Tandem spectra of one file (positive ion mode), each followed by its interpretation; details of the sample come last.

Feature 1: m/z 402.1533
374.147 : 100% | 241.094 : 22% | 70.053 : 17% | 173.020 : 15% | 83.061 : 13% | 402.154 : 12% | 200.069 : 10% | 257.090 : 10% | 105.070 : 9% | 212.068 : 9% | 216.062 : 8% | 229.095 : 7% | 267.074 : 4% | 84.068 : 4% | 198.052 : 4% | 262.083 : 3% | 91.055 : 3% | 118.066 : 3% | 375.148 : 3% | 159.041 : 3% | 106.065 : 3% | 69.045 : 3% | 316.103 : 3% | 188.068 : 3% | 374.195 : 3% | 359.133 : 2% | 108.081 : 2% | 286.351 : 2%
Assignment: Fragments with one fitting formula: 105.070 C8H9+, 83.061 C4H7N2+. tR 18.9 min.

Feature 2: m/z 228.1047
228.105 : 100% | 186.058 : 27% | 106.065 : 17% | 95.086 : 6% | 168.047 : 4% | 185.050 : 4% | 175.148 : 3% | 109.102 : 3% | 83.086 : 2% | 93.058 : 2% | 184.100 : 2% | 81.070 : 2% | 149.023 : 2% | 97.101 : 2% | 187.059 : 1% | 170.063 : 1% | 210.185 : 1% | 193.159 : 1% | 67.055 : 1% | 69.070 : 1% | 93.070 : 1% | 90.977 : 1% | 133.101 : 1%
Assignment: Ion formula probably C11H18NO2S+. This spectrum alone may not be enough to confirm it. tR 18.8 min.
Peaks:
- 81.070 C6H9+ loss of C5H9NO2S
- 83.086 C6H11+ loss of C5H7NO2S
- 95.086 C7H11+ loss of C4H7NO2S
- 97.101 C7H13+ loss of C4H5NO2S
- 106.065 C7H8N+ loss of C4H10O2S
- 109.102 C8H13+ loss of C3H5NO2S
- 185.050 C8H11NO2S+•
- 186.058 C8H12NO2S+ loss of C3H6
- 228.105 precursor

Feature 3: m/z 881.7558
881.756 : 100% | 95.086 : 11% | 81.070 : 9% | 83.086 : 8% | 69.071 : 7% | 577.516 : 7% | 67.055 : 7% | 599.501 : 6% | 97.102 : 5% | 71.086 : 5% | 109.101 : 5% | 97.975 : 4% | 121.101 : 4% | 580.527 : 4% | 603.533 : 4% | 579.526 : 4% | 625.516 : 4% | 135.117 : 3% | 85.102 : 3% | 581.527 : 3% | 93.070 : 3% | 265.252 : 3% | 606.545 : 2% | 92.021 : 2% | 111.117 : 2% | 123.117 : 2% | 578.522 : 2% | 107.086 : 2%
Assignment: Likely formula C55H102O6 ([M+Na]+, ion C55H102NaO6+). Likely class: Glycerolipids. tR 18.9 min.
Peaks:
- 67.055 C5H7+
- 69.071 C5H9+
- 71.086 C5H11+
- 81.070 C6H9+
- 83.086 C6H11+
- 85.102 C6H13+
- 93.070 C7H9+
- 95.086 C7H11+
- 97.102 C7H13+
- 107.086 C8H11+
- 109.101 C8H13+
- 111.117 C8H15+
- 121.101 C9H13+
- 123.117 C9H15+
- 135.117 C10H15+
- 265.252 C16H34NaO+
- 577.516 C35H70NaO4+
- 581.527 C38H70NaO2+
- 599.501 C37H68NaO4+
- 603.533 C37H72NaO4+
- 625.516 C39H70NaO4+
- 881.756 precursor

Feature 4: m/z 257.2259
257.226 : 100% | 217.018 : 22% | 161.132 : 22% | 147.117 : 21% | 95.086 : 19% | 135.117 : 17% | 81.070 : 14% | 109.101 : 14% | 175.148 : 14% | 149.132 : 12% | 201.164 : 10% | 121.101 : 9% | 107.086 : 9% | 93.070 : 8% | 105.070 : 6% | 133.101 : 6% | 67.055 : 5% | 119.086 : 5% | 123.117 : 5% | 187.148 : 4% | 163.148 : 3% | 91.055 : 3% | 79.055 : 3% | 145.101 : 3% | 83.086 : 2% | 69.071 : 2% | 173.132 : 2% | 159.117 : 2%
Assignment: The ion is C19H29+. tR 19.1 min.
Peaks:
- 67.055 C5H7+ loss of C14H22
- 69.071 C5H9+ loss of C14H20
- 79.055 C6H7+ loss of C13H22
- 81.070 C6H9+ loss of C13H20
- 83.086 C6H11+ loss of C13H18
- 91.055 C7H7+ loss of C12H22
- 93.070 C7H9+ loss of C12H20
- 95.086 C7H11+ loss of C12H18
- 105.070 C8H9+ loss of C11H20
- 107.086 C8H11+ loss of C11H18
- 109.101 C8H13+ loss of C11H16
- 119.086 C9H11+ loss of C10H18
- 121.101 C9H13+ loss of C10H16
- 123.117 C9H15+ loss of C10H14
- 133.101 C10H13+ loss of C9H16
- 135.117 C10H15+ loss of C9H14
- 145.101 C11H13+ loss of C8H16
- 147.117 C11H15+ loss of C8H14
- 149.132 C11H17+ loss of C8H12
- 159.117 C12H15+ loss of C7H14
- 161.132 C12H17+ loss of C7H12
- 163.148 C12H19+ loss of C7H10
- 173.132 C13H17+ loss of C6H12
- 175.148 C13H19+ loss of C6H10
- 187.148 C14H19+ loss of C5H10
- 201.164 C15H21+ loss of C4H8
- 257.226 precursor
Structure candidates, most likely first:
- Androstane-3,17-diol, CC12CCC3C(CCC4CC(O)CCC43C)C1CCC2O as [M+H-2H2O]+: 0.27
- Androstenol, CC12C=CCC1C1CCC3CC(O)CCC3(C)C1CC2 as [M+H-H2O]+: 0.16
- CC12CCCC=C1CCC1C2CCC2(C)C(O)CCC12 as [M+H-H2O]+: 0.05
- CC12CCCC1C1CCC3CC(O)CCC3(C)C1CC2O as [M+H-2H2O]+: 0.04
- CC12CCCC1=C1CCC3=CCCCC3(C)C1CC2 as [M+H]+: 0.04
- something else: 0.44

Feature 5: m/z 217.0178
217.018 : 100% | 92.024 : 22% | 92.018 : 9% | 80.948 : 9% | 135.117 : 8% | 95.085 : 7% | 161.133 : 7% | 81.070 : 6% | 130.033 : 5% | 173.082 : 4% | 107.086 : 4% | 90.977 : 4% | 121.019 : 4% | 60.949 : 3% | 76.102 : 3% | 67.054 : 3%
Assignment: Likely inorganic or metal-containing ion. This scan alone may not settle the call. tR 18.8 min.

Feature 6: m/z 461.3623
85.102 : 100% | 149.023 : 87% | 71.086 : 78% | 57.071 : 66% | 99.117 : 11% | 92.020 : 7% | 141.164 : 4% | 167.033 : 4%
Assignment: Tentatively CC(C)CCCCCCCCOC(=O)c1ccccc1C(=O)OCCCCCCCC(C)C or a related isomer (C29H48O4, [M+H]+). Likely class: Benzene and substituted derivatives. tR 19.0 min.
Peaks:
- 57.071 C4H9+
- 71.086 C5H11+
- 85.102 C6H13+
- 99.117 C7H15+
- 141.164 C10H21+
- 149.023 C8H5O3+
- 167.033 C8H7O4+
Structure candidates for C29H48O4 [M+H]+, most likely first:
- CC(C)CCCCCCCCOC(=O)c1ccccc1C(=O)OCCCCCCCC(C)C: 0.16
- 1-O-decyl 2-O-undecyl benzene-1,2-dicarboxylate, CCCCCCCCCCCOC(=O)c1ccccc1C(=O)OCCCCCCCCCC: 0.08
- CC(C)CCCCCCCCCCOC(=O)c1ccccc1C(=O)OCCCCCC(C)C: 0.05
- 1-O-decyl 2-O-(9-methyldecyl) benzene-1,2-dicarboxylate, CCCCCCCCCCOC(=O)c1ccccc1C(=O)OCCCCCCCCC(C)C: 0.04
- 2-O-(8-methylnonyl) 1-O-undecyl benzene-1,2-dicarboxylate, CCCCCCCCCCCOC(=O)c1ccccc1C(=O)OCCCCCCCC(C)C: 0.03
- something else: 0.64

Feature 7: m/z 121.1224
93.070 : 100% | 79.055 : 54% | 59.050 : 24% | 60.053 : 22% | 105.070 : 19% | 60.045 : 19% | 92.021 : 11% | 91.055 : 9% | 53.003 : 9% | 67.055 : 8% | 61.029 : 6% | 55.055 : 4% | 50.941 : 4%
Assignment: Not annotated. tR 19.0 min.

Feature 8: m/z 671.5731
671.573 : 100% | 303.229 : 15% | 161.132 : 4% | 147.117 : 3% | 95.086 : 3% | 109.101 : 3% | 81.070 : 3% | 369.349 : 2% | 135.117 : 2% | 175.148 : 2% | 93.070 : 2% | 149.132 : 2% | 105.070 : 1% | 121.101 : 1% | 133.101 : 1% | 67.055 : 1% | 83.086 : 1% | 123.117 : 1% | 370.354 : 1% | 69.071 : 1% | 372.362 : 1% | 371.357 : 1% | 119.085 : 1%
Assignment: A weak lead: CE 18:2, C45H76O2, [M+Na]+. tR 19.0 min.
Peaks:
- 67.055 C5H7+
- 69.071 C5H9+
- 81.070 C6H9+
- 83.086 C6H11+
- 93.070 C7H9+
- 95.086 C7H11+
- 105.070 C8H9+
- 109.101 C8H13+
- 121.101 C9H13+
- 123.117 C9H15+
- 133.101 C10H13+
- 135.117 C10H15+
- 147.117 C11H15+
- 149.132 C11H17+
- 161.132 C12H17+
- 175.148 C13H19+
- 671.573 precursor

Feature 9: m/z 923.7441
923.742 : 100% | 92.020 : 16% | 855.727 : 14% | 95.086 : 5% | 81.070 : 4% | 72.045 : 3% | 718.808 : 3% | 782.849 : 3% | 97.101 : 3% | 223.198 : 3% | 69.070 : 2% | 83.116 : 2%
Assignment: Fragments with one fitting formula: 97.101 C7H13+, 95.086 C7H11+, 81.070 C6H9+, 72.045 C3H6NO+, 69.070 C5H9+. tR 18.9 min.

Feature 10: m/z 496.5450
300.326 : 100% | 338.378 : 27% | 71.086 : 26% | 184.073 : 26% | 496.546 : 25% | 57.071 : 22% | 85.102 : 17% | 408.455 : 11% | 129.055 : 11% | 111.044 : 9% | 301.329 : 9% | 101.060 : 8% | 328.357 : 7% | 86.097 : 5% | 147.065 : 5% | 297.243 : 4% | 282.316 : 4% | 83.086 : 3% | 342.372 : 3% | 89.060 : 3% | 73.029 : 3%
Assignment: The ion is C33H70NO+. tR 19.1 min.

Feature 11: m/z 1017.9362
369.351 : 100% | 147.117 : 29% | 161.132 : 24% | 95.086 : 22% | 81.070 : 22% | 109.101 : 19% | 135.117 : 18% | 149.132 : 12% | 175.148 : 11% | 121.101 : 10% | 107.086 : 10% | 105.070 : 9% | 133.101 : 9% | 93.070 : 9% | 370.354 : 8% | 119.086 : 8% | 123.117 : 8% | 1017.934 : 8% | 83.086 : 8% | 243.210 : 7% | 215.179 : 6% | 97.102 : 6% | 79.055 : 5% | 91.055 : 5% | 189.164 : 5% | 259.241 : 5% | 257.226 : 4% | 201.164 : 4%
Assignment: Fragments with one fitting formula: 135.117 C10H15+, 133.101 C10H13+, 123.117 C9H15+, 121.101 C9H13+, 119.086 C9H11+, 109.101 C8H13+, 107.086 C8H11+, 105.070 C8H9+, 97.102 C7H13+, 95.086 C7H11+, 93.070 C7H9+, 91.055 C7H7+, 83.086 C6H11+, 81.070 C6H9+, 79.055 C6H7+. tR 19.1 min.

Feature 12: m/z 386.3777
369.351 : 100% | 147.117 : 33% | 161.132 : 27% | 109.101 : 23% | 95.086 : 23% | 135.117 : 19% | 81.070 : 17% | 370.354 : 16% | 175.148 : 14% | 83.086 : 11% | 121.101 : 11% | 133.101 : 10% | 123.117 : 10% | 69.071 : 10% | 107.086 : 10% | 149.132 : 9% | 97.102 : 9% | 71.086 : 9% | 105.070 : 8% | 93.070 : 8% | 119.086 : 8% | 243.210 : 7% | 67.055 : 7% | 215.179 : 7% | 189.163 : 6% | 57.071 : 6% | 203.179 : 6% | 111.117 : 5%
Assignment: The ion is C27H48N+. Likely class: Steroids and steroid derivatives. tR 19.1 min.
Peaks:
- 57.071 C4H9+
- 67.055 C5H7+
- 69.071 C5H9+
- 71.086 C5H11+
- 81.070 C6H9+
- 83.086 C6H11+
- 93.070 C7H9+
- 95.086 C7H11+
- 97.102 C7H13+
- 105.070 C8H9+
- 107.086 C8H11+
- 109.101 C8H13+
- 111.117 C8H15+
- 119.086 C9H11+
- 121.101 C9H13+
- 123.117 C9H15+
- 133.101 C10H13+
- 135.117 C10H15+
- 147.117 C11H15+
- 149.132 C11H17+
- 161.132 C12H17+
- 175.148 C13H19+
- 189.163 C14H21+ loss of C13H27N
- 203.179 C15H23+ loss of C12H25N
- 215.179 C16H23+ loss of C11H25N

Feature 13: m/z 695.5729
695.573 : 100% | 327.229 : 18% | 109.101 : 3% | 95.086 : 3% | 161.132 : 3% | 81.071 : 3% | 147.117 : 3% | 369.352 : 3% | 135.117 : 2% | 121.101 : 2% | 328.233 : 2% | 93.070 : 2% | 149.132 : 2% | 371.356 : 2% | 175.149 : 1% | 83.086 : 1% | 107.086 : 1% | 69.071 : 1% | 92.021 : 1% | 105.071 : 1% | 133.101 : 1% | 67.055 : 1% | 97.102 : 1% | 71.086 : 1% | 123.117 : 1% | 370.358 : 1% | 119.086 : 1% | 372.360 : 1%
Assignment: Ion formula probably C47H76NaO2+. Likely class: Steroids and steroid derivatives. tR 18.8 min.
Peaks:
- 67.055 C5H7+
- 69.071 C5H9+
- 81.071 C6H9+
- 83.086 C6H11+
- 93.070 C7H9+
- 95.086 C7H11+
- 105.071 C8H9+
- 107.086 C8H11+
- 109.101 C8H13+
- 121.101 C9H13+
- 133.101 C10H13+
- 135.117 C10H15+
- 147.117 C11H15+
- 149.132 C11H17+
- 161.132 C12H17+
- 175.149 C13H19+
- 369.352 C27H45+
- 695.573 precursor

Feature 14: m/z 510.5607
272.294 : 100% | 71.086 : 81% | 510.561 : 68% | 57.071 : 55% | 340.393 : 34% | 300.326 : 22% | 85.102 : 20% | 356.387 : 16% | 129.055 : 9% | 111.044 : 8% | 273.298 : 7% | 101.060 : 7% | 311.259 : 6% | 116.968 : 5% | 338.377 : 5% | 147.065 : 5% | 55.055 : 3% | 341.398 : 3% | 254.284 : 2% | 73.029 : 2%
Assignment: The ion is C34H72NO+. tR 19.0 min.

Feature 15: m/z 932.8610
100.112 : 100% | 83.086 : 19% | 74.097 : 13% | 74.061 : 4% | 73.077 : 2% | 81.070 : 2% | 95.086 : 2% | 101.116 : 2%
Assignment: Fragments with one fitting formula: 100.112 C6H14N+, 83.086 C6H11+, 74.097 C4H12N+. tR 18.9 min.

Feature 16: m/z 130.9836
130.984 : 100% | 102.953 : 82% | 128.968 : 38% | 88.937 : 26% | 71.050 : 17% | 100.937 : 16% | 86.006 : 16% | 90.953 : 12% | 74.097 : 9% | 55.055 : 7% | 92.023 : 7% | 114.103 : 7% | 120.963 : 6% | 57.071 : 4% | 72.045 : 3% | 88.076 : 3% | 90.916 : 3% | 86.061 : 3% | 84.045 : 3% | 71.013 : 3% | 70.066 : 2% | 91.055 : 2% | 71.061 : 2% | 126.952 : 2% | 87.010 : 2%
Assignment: Neutral losses: C2H4 to 102.953, C3H6 to 88.937. tR 18.9 min.

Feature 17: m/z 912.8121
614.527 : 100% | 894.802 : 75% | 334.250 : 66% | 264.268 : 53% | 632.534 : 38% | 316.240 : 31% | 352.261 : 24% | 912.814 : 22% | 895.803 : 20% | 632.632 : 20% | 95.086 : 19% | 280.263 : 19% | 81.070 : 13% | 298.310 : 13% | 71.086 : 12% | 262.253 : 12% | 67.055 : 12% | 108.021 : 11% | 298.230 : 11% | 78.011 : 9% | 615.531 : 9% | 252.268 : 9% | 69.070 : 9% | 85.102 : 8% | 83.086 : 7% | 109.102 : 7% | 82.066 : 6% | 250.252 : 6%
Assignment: Fragments with one fitting formula: 109.102 C8H13+, 95.086 C7H11+, 85.102 C6H13+, 83.086 C6H11+, 82.066 C5H8N+, 81.070 C6H9+, 71.086 C5H11+, 69.070 C5H9+, 67.055 C5H7+. tR 18.9 min.

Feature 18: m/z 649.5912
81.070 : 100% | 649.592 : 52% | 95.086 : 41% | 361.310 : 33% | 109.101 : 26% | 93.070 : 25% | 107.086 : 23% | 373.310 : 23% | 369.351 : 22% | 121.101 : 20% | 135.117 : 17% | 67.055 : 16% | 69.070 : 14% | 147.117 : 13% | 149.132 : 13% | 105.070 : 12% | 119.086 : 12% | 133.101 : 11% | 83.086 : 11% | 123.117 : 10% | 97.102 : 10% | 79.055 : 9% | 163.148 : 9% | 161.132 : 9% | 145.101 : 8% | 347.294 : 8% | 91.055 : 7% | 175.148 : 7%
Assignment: A weak lead: CE 18:2, C45H76O2, [M+H]+. tR 19.1 min.
Peaks:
- 67.055 C5H7+
- 69.070 C5H9+
- 79.055 C6H7+
- 81.070 C6H9+
- 83.086 C6H11+
- 91.055 C7H7+
- 93.070 C7H9+
- 95.086 C7H11+
- 97.102 C7H13+
- 105.070 C8H9+
- 107.086 C8H11+
- 109.101 C8H13+
- 119.086 C9H11+
- 121.101 C9H13+
- 123.117 C9H15+
- 133.101 C10H13+
- 135.117 C10H15+
- 145.101 C11H13+
- 147.117 C11H15+
- 149.132 C11H17+
- 161.132 C12H17+
- 163.148 C12H19+
- 175.148 C13H19+
- 347.294 C23H39O2+
- 369.351 C27H45+
- 649.592 precursor

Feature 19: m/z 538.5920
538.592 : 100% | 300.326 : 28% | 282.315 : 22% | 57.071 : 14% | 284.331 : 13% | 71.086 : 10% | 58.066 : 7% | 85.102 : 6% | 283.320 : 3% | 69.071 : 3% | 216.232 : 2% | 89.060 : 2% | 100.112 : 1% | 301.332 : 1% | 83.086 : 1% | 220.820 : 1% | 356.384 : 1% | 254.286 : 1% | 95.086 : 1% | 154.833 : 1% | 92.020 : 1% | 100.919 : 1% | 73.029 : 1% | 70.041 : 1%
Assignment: Likely formula C36H76NO ([M]+, ion C36H76NO+). tR 19.0 min.

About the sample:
Source: Homo sapiens
Acquired on: Q-Exactive MS
Study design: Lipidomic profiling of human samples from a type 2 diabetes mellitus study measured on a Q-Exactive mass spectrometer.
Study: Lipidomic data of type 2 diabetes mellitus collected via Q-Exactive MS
Tags: metabolomics
